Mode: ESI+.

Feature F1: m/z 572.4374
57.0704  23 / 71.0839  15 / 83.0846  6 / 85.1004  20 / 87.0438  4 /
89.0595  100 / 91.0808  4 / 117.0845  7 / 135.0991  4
[M+NH4]+ of C28H58O10; a weak lead is CCCCCCCCCCOCCOCCOCCOCCOCCOCCOCCOCCOCCO or something close to it. Likely class: Organooxygen compounds. Retention 26.6 min.
Peak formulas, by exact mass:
89.0595: C4H9O2+
87.0438: C4H7O2+
85.1004: C6H13+
83.0846: C6H11+
71.0839: C5H11+
57.0704: C4H9+
Possible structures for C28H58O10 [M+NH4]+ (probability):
CCCCCCCCCCOCCOCCOCCOCCOCCOCCOCCOCCOCCO (0.50)
CC(C)CCCCCCCOCCOCCOCCOCCOCCOCCOCCOCCOCCO (0.04)
not listed (0.46)

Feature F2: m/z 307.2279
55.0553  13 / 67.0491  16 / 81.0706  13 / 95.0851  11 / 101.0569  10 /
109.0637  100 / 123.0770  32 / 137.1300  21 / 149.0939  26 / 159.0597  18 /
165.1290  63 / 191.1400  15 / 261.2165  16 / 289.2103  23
Ion formula C19H31O3+; adduct and structure open. A better scan would help confirm this. Some main peaks are unassigned, so the spectrum may be mixed. Retention 26.4 min.

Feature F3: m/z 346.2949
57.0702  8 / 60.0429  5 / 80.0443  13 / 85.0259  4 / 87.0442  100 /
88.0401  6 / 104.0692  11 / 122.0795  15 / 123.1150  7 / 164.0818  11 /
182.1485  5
Ion formula probably C19H40NO4+. Retention 26.3 min.
Peak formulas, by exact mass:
123.1150: C9H15+
122.0795: C4H12NO3+
104.0692: C4H10NO2+
88.0401: C3H6NO2+
87.0442: C4H7O2+
60.0429: C2H6NO+
57.0702: C4H9+

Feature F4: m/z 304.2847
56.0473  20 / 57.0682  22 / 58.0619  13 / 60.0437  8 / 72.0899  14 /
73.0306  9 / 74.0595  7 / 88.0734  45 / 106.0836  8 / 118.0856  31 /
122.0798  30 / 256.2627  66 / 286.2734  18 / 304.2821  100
[M+H]+ of C17H37NO3; a weak lead is N,N-bis(2-hydroxyethyl)tridecan-1-amine oxide, CCCCCCCCCCCCC[N+]([O-])(CCO)CCO or something close to it. A better scan would help confirm this. Retention 26.1 min.
Peak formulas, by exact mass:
304.2821: C17H38NO3+ precursor
286.2734: C17H36NO2+ loss of H2O
256.2627: C16H34NO+ loss of CH4O2
122.0798: C4H12NO3+
118.0856: C5H12NO2+
74.0595: C3H8NO+
60.0437: C2H6NO+
57.0682: C4H9+
Possible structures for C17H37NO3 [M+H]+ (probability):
N,N-bis(2-hydroxyethyl)tridecan-1-amine oxide, CCCCCCCCCCCCC[N+]([O-])(CCO)CCO (0.50)
not listed (0.50)

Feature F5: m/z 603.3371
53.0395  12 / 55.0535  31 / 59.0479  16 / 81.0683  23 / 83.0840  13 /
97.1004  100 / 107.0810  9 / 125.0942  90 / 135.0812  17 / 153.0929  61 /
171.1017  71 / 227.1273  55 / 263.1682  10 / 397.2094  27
Ion formula probably C30H51O12+. Retention 25.6 min.
Peak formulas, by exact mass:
227.1273: C12H19O4+
171.1017: C9H15O3+
135.0812: C9H11O+
125.0942: C8H13O+
97.1004: C7H13+
83.0840: C6H11+
81.0683: C6H9+
59.0479: C3H7O+
55.0535: C4H7+
53.0395: C4H5+

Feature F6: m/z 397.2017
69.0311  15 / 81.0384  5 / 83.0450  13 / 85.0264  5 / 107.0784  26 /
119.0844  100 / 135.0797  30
Ion formula C24H29O5+; adduct and structure open. A better scan would help confirm this. Retention 25.5 min.
Peak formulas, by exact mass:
135.0797: C9H11O+
119.0844: C9H11+
85.0264: C4H5O2+

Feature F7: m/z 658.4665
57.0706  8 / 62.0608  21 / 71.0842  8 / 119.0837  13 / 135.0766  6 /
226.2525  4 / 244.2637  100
By mass alone: 71.0842 C5H11+, 62.0608 C2H8NO+, 57.0706 C4H9+. Formula candidates: C37H65NNaO7+ 0.12. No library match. Retention 25.5 min.

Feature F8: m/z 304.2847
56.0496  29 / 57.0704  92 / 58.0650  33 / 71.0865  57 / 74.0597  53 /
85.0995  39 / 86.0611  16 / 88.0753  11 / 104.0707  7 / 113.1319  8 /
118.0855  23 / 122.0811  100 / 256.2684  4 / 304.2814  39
[M+H]+ of C17H37NO3; a weak lead is N,N-bis(2-hydroxyethyl)tridecan-1-amine oxide, CCCCCCCCCCCCC[N+]([O-])(CCO)CCO or something close to it. Retention 25.5 min.
Peak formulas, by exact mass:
304.2814: C17H38NO3+ precursor
122.0811: C4H12NO3+
118.0855: C5H12NO2+
113.1319: C8H17+
104.0707: C4H10NO2+
88.0753: C4H10NO+
86.0611: C4H8NO+
85.0995: C6H13+
74.0597: C3H8NO+
71.0865: C5H11+
58.0650: C3H8N+
57.0704: C4H9+
56.0496: C3H6N+
Possible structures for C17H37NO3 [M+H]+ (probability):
N,N-bis(2-hydroxyethyl)tridecan-1-amine oxide, CCCCCCCCCCCCC[N+]([O-])(CCO)CCO (0.50)
CCCCCCCCCCCC(C)[N+]([O-])(CCO)CCO (in silico) (0.03)
not listed (0.47)

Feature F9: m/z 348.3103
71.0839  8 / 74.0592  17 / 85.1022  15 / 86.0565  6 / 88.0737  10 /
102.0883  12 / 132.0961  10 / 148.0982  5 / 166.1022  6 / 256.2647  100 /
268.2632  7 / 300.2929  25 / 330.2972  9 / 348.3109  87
C19H42NO4+; most likely C19H41NO4 as [M+H]+. No structure assigned. Retention 25.8 min.
Peak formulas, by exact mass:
348.3109: C19H42NO4+ precursor
330.2972: C19H40NO3+ loss of H2O
268.2632: C17H34NO+ loss of C2H8O3
256.2647: C16H34NO+ loss of C3H8O3
88.0737: C4H10NO+
85.1022: C6H13+
74.0592: C3H8NO+
71.0839: C5H11+
Possible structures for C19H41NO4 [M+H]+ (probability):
CCCCCCCCCCCCC[N+]([O-])(CCO)CCOCCO (in silico) (0.20)
not listed (0.80)

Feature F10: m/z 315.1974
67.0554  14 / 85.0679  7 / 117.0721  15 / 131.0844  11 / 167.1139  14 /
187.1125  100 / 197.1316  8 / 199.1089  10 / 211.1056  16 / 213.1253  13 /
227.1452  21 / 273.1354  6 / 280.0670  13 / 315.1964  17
C20H27O3+; most likely C20H26O3 as [M+H]+. No structure assigned. Retention 26.3 min.
Peak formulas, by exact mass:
315.1964: C20H27O3+ precursor
213.1253: C15H17O+
199.1089: C14H15O+
197.1316: C15H17+
187.1125: C13H15O+
131.0844: C10H11+
67.0554: C5H7+
Possible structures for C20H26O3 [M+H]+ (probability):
CC(C)c1ccc2c(c1)C(=O)CC1C(C)(C(=O)O)CCCC21C (0.43)
not listed (0.57)

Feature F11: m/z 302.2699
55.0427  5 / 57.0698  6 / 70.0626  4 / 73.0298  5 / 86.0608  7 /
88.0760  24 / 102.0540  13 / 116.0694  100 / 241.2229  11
[M+H]+ of C17H35NO3; probably CCCCCCCCCCCCCNC(C(=O)O)C(C)O or a near isomer. Retention 26.0 min.
Peak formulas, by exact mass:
116.0694: C5H10NO2+
102.0540: C4H8NO2+
88.0760: C4H10NO+
86.0608: C4H8NO+
57.0698: C4H9+
Possible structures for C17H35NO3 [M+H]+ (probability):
CCCCCCCCCCCCCNC(C(=O)O)C(C)O (0.79)
3-hydroxy-2-(tetradecylamino)propanoic acid, CCCCCCCCCCCCCCNC(CO)C(=O)O (0.06)
not listed (0.15)

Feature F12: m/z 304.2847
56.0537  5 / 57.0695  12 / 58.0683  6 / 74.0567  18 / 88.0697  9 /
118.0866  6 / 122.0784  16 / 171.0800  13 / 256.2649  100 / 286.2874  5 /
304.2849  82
[M+H]+ of C17H37NO3; a weak lead is N,N-bis(2-hydroxyethyl)tridecan-1-amine oxide, CCCCCCCCCCCCC[N+]([O-])(CCO)CCO or something close to it. A better scan would help confirm this. Retention 26.3 min.
Peak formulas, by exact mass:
304.2849: C17H38NO3+ precursor
256.2649: C16H34NO+ loss of CH4O2
118.0866: C5H12NO2+
57.0695: C4H9+
Possible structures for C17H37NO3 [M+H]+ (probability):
N,N-bis(2-hydroxyethyl)tridecan-1-amine oxide, CCCCCCCCCCCCC[N+]([O-])(CCO)CCO (0.59)
not listed (0.41)

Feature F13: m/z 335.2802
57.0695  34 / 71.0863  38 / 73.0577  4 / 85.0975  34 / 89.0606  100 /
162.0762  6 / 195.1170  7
[M+H]+ of C18H38O5; a weak lead is 2-[2-[2-(2-decoxyethoxy)ethoxy]ethoxy]ethanol, CCCCCCCCCCOCCOCCOCCOCCO or something close to it. Likely class: Organooxygen compounds. Retention 26.7 min.
Peak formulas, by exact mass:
71.0863: C5H11+
57.0695: C4H9+
Possible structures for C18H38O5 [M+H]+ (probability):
2-[2-[2-(2-decoxyethoxy)ethoxy]ethoxy]ethanol, CCCCCCCCCCOCCOCCOCCOCCO (0.67)
not listed (0.33)

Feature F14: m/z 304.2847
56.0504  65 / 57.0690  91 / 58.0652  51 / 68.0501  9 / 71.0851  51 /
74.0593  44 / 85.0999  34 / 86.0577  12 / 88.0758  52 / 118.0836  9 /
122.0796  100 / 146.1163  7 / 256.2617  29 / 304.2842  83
C17H38NO3+; most likely C17H37NO3 as [M+H]+. No structure assigned. Retention 25.4 min.
Peak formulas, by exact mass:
304.2842: C17H38NO3+ precursor
256.2617: C16H34NO+ loss of CH4O2
146.1163: C7H16NO2+
122.0796: C4H12NO3+
88.0758: C4H10NO+
85.0999: C6H13+
74.0593: C3H8NO+
71.0851: C5H11+
68.0501: C4H6N+
58.0652: C3H8N+
57.0690: C4H9+
56.0504: C3H6N+
Possible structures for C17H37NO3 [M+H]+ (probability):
N,N-bis(2-hydroxyethyl)tridecan-1-amine oxide, CCCCCCCCCCCCC[N+]([O-])(CCO)CCO (0.49)
not listed (0.51)

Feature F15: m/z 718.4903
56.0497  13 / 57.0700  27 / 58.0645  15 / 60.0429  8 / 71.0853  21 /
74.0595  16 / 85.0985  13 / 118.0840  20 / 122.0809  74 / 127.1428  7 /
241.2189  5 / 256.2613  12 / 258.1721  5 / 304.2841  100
By mass alone: 74.0595 C3H8NO+, 71.0853 C5H11+, 60.0429 C2H6NO+, 58.0645 C3H8N+, 57.0700 C4H9+, 56.0497 C3H6N+. Formula: undetermined. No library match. Retention 25.7 min.

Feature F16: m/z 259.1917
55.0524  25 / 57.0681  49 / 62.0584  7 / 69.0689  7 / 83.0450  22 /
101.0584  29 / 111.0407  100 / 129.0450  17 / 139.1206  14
Ion formula C14H27O4+; adduct and structure open. A better scan would help confirm this. Some main peaks are unassigned, so the spectrum may be mixed. Retention 26.2 min.

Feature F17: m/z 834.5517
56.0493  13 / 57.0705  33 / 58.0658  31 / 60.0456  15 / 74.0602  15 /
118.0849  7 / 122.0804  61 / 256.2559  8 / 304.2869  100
By mass alone: 122.0804 C4H12NO3+, 118.0849 C5H12NO2+, 74.0602 C3H8NO+, 60.0456 C2H6NO+, 58.0658 C3H8N+, 57.0705 C4H9+, 56.0493 C3H6N+. Formula: undetermined. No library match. Retention 25.7 min.

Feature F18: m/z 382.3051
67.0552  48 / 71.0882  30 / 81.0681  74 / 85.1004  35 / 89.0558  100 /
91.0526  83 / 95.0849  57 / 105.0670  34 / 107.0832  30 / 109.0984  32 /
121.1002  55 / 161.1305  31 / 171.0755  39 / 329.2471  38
By mass alone: 85.1004 C6H13+, 67.0552 C5H7+. Formula: undetermined. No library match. Retention 26.1 min.

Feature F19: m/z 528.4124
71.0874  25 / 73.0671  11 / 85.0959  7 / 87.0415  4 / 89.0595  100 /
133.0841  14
[M+NH4]+ of C26H54O9; a weak lead is CCCCCCCCCCOCCOCCOCCOCCOCCOCCOCCOCCO or something close to it. Likely class: Organooxygen compounds. Retention 26.6 min.
Peak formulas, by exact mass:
133.0841: C6H13O3+
89.0595: C4H9O2+
Possible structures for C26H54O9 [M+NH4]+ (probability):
CCCCCCCCCCOCCOCCOCCOCCOCCOCCOCCOCCO (0.67)
not listed (0.33)

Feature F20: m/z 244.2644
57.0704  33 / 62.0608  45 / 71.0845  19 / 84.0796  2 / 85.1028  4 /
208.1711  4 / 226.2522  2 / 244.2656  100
Formula candidates: C15H34NO+ 0.89. If right, neutral C15H33NO, [M+H]+. Under C15H34NO+: fragments: 226.2522 C15H32N+, 84.0796 C5H10N+, 71.0845 C5H11+, 62.0608 C2H8NO+, 57.0704 C4H9+. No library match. Retention 25.6 min.

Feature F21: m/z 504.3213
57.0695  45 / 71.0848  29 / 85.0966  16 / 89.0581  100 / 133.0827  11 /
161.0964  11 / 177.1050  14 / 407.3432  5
[M+NH4]+ of C22H46O9S; a weak lead is C12-alkyl-5-ethoxy-sulfate, CCCCCCCCCCCCOCCOCCOCCOCCOCCOS(=O)(=O)O or something close to it. A better scan would help confirm this. Retention 26.0 min.
Peak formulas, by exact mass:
161.0964: C11H13O+
89.0581: C4H9O2+
71.0848: C5H11+
57.0695: C4H9+
Possible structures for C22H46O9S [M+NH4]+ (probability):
C12-alkyl-5-ethoxy-sulfate, CCCCCCCCCCCCOCCOCCOCCOCCOCCOS(=O)(=O)O (0.61)
not listed (0.39)

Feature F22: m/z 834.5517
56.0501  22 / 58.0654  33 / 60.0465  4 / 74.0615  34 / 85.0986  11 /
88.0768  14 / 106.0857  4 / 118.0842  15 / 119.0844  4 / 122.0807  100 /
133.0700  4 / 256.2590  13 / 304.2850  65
By mass alone: 122.0807 C4H12NO3+, 118.0842 C5H12NO2+, 88.0768 C4H10NO+, 58.0654 C3H8N+, 56.0501 C3H6N+. Formula: undetermined. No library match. Retention 25.7 min.

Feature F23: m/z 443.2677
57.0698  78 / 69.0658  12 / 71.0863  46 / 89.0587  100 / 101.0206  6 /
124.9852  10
Ion formula probably C20H43O8S+. Another ion of the same compound would help confirm this. Retention 26.0 min.
Peak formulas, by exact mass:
89.0587: C4H9O2+
71.0863: C5H11+
57.0698: C4H9+

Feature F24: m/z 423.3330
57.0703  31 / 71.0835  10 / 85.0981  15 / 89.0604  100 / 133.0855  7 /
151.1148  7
[M+H]+ of C22H46O7; a weak lead is CCCCCCCCCCOCCOCCOCCOCCOCCOCCO or something close to it. Retention 26.6 min.
Peak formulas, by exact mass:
133.0855: C6H13O3+
89.0604: C4H9O2+
57.0703: C4H9+
Possible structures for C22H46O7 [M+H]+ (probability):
CCCCCCCCCCOCCOCCOCCOCCOCCOCCO (0.59)
not listed (0.41)

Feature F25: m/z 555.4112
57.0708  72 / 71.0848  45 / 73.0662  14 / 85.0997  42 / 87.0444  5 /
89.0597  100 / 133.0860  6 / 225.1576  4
[M+H]+ of C28H58O10; a weak lead is CCCCCCCCCCOCCOCCOCCOCCOCCOCCOCCOCCOCCO or something close to it. Likely class: Organooxygen compounds. Retention 26.6 min.
Peak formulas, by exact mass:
133.0860: C6H13O3+
89.0597: C4H9O2+
87.0444: C4H7O2+
85.0997: C6H13+
71.0848: C5H11+
57.0708: C4H9+
Possible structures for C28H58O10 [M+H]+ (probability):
CCCCCCCCCCOCCOCCOCCOCCOCCOCCOCCOCCOCCO (0.51)
CC(C)CCCCCCCOCCOCCOCCOCCOCCOCCOCCOCCOCCO (0.06)
not listed (0.43)

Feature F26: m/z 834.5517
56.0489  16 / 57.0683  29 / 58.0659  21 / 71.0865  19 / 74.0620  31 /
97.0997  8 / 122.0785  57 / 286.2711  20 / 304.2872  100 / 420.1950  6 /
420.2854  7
By mass alone: 97.0997 C7H13+, 71.0865 C5H11+, 58.0659 C3H8N+, 57.0683 C4H9+, 56.0489 C3H6N+. Formula: undetermined. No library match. Retention 25.5 min.

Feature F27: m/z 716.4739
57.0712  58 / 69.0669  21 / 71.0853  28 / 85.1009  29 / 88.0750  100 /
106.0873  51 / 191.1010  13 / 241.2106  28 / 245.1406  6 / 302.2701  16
By mass alone: 106.0873 C4H12NO2+, 88.0750 C4H10NO+, 85.1009 C6H13+, 71.0853 C5H11+, 57.0712 C4H9+. Formula: undetermined. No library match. Retention 25.6 min.

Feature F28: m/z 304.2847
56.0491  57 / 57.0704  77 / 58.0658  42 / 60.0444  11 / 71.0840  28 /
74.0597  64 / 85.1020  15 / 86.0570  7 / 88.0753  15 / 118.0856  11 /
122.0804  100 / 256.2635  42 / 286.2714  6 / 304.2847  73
C17H38NO3+; most likely C17H37NO3 as [M+H]+. No structure assigned. Likely class: Organonitrogen compounds. Retention 25.7 min.
Peak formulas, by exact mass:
304.2847: C17H38NO3+ precursor
286.2714: C17H36NO2+ loss of H2O
256.2635: C16H34NO+ loss of CH4O2
122.0804: C4H12NO3+
118.0856: C5H12NO2+
88.0753: C4H10NO+
85.1020: C6H13+
74.0597: C3H8NO+
71.0840: C5H11+
60.0444: C2H6NO+
58.0658: C3H8N+
57.0704: C4H9+
56.0491: C3H6N+
Possible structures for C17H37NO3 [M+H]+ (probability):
N,N-bis(2-hydroxyethyl)tridecan-1-amine oxide, CCCCCCCCCCCCC[N+]([O-])(CCO)CCO (0.49)
not listed (0.51)

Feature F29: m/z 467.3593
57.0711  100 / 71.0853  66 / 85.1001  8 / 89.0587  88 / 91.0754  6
[M+H]+ of C24H50O8; a weak lead is CCCCCCCCCCOCCOCCOCCOCCOCCOCCOCCO or something close to it. Retention 26.6 min.
Peak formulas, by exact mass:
91.0754: C4H11O2+
89.0587: C4H9O2+
85.1001: C6H13+
71.0853: C5H11+
57.0711: C4H9+
Possible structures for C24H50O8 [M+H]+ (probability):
CCCCCCCCCCOCCOCCOCCOCCOCCOCCOCCO (0.53)
not listed (0.47)

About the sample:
Source: Vibrio cholerae
Acquired on: 6530A Q-TOF LC/MS
Preparation in this study: Cells washed with PBS, extracted with methanol:acetonitrile:ethyl acetate (1:1:1) by sonication, resuspended in water:acetonitrile 80:20. Nano-LC C18 with Q-TOF 6530 in positive mode, data-dependent MS2.
Medium: Lysogeny Broth
Strain: O1 El Tor A1552 smooth variant
Project: Vibrio cholerae in planktonic and biofilm growth modes exposed to Ag nanoparticles
